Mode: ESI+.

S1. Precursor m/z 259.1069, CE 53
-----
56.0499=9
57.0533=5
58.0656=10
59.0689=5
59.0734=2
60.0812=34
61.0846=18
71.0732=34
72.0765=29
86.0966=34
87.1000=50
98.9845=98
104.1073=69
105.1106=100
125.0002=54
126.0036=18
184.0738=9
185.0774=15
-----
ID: No confident formula. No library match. The spectrum may be mixed. Elutes at 838 s.

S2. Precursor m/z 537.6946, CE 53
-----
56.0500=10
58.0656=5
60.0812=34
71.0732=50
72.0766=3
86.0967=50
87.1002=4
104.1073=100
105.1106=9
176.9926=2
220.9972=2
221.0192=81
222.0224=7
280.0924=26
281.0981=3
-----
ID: No confident formula. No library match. Elutes at 838 s.

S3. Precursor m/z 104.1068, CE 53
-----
58.0656=28 (C3H8N+ (loss of C2H6O))
59.0734=3
60.0812=48 (C3H10N+ (loss of C2H4O))
104.1073=100 (C5H14NO+ (precursor))
-----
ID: Tentatively Choline, C[N+](C)(C)CCO (C5H14NO, [M]+). Class: Organonitrogen compounds. Elutes at 841 s.
Possible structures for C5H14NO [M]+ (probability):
Choline, C[N+](C)(C)CCO 67%
something else 33%

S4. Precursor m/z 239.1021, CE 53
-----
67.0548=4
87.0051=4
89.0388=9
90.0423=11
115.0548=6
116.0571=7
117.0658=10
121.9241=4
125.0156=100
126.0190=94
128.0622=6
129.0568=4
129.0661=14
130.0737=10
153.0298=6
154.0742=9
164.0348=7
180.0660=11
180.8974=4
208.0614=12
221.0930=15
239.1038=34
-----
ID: The ion is C13H17ClNO+. The selected precursor is its M+1 isotope peak. Elutes at 841 s.

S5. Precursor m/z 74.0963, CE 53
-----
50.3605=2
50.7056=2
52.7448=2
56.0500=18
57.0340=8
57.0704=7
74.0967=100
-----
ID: Best ion formula, uncertain: C4H12N+. Elutes at 841 s.

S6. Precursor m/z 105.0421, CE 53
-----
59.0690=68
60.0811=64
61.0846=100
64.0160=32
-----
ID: The ion is C4H6N2Na+. Another ion of the same compound would help confirm this. Elutes at 841 s.

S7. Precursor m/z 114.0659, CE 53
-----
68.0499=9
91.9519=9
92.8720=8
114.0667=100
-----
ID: Best ion formula, uncertain: C4H8N3O+. Elutes at 841 s.

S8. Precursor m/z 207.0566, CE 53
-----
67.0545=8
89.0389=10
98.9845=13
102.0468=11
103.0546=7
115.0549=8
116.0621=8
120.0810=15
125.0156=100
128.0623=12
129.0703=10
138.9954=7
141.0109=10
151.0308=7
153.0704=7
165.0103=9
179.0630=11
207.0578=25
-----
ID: Precursor loses CO to 179.0630. Tentative formulas, best first: C12H12ClO+, score 0.89; C11H12O2P+, score 0.10. Under C12H12ClO+: fragments: 179.0630 C11H12Cl+, 165.0103 C9H6ClO+, 153.0704 C12H9+, 151.0308 C9H8Cl+, 141.0109 C7H6ClO+, 138.9954 C7H4ClO+, 129.0703 C10H9+, 125.0156 C7H6Cl+, 115.0549 C9H7+, 103.0546 C8H7+, 89.0389 C7H5+, 67.0545 C5H7+. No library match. Elutes at 841 s.

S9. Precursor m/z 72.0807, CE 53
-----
55.0547=51 (C4H7+ (loss of NH3))
56.0500=9 (C3H6N+ (loss of CH4))
57.0578=39
70.0653=3
72.0811=100 (C4H10N+ (precursor))
-----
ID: The ion is C4H10N+. Elutes at 841 s.

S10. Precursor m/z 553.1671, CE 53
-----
60.0810=29 (C3H10N+)
79.9856=25
86.0966=42 (C5H12N+)
91.9519=64
94.9063=30
95.9367=24
104.1073=100 (C5H14NO+)
125.9122=27
296.0661=50
553.1717=73 (C16H40KN2O12P2+ (precursor))
-----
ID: Best ion formula, uncertain: C16H40KN2O12P2+. Another ion of the same compound would help confirm this. Elutes at 842 s.

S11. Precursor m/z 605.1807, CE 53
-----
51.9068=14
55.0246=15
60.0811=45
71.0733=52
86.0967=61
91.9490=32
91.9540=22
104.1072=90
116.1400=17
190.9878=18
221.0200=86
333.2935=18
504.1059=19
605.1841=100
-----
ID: No confident formula. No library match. Elutes at 842 s.

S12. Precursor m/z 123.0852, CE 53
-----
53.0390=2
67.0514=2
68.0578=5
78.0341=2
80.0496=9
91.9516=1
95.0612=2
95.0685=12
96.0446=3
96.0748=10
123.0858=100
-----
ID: Precursor loses HCN to 96.0748. No confident formula. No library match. Elutes at 844 s.

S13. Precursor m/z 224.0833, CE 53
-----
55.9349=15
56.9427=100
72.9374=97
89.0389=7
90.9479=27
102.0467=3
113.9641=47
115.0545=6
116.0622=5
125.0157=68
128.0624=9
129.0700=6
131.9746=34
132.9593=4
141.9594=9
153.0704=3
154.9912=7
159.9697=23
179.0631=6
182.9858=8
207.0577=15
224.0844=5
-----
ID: Precursor loses NH3 to 207.0577. No confident formula. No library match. Elutes at 844 s.

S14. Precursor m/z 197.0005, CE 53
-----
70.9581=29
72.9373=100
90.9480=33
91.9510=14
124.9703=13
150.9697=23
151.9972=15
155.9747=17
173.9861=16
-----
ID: Reads as inorganic or metal-containing ion. Elutes at 845 s.

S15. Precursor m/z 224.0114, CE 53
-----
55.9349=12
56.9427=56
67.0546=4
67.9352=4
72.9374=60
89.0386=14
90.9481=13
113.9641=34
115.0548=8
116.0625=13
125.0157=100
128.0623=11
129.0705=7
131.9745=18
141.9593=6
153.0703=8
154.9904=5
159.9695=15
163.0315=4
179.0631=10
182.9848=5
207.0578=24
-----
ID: No confident formula. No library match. The spectrum may be mixed. Elutes at 845 s.

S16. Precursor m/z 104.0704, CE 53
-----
58.0656=58 (C3H8N+ (loss of CH2O2))
59.0735=6
60.0812=100 (C3H10N+ (loss of CO2))
104.0710=4 (C4H10NO2+ (precursor))
-----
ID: Likely formula C4H9NO2 ([M+H]+, ion C4H10NO2+). The spectrum may be mixed. Elutes at 845 s.

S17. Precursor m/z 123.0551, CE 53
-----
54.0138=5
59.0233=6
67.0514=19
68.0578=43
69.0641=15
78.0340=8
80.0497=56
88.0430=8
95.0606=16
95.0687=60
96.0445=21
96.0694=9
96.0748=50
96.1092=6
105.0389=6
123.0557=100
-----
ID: The ion is C6H7N2O+. The spectrum may be mixed. Elutes at 845 s.

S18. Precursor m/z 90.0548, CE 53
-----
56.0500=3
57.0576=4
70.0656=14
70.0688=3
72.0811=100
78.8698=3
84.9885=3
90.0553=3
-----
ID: The ion is C3H8NO2+. Much of the strong signal is not assigned to this ion. Elutes at 848 s.

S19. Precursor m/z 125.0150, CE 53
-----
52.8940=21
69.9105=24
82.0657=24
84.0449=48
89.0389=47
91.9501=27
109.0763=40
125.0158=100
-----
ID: The ion is C7H6Cl+. May be an in-source fragment. Elutes at 848 s.

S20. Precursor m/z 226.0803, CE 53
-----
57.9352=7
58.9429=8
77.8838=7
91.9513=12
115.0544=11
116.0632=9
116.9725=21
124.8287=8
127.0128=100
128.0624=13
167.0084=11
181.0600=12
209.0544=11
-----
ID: The ion is C12H15ClNO+. The selected precursor is its M+2 isotope peak. Elutes at 848 s.

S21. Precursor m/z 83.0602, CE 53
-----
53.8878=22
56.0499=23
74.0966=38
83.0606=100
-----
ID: Likely formula C4H6N2 ([M+H]+, ion C4H7N2+). Elutes at 851 s.

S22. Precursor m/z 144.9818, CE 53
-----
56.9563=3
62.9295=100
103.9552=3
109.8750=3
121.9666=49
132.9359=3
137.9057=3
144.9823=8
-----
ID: Reads as inorganic or metal-containing ion. Elutes at 851 s.

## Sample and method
Organism: Rattus norvegicus
MS platform: Thermo Q Exactive Orbitrap
Material: serum
Treatment: fluoxetine
Time: 3 weeks treatment
Dose: 15 mg/kg/day
Health: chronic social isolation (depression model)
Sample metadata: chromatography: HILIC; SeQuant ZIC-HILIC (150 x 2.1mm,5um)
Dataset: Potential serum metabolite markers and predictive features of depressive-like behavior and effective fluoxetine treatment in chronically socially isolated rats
